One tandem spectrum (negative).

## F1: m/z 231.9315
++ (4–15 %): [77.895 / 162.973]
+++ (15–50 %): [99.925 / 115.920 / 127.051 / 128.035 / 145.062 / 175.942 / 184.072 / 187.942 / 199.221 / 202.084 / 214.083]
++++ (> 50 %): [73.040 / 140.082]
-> Reads as inorganic or metal-containing ion. A better scan would help confirm this. Confidence 0.78. The spectrum may be mixed. RT = 176 s Energy setting: 57.

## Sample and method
MS platform: Thermo Q Exactive HF hybrid Orbitrap
Treatment: Praziquantel
Medium: Brain Heart Infusion
Material: bacterial growth medium
Run type: medium control
Dose: 20 µM
This injection: sample source: bacterial growth media
Title: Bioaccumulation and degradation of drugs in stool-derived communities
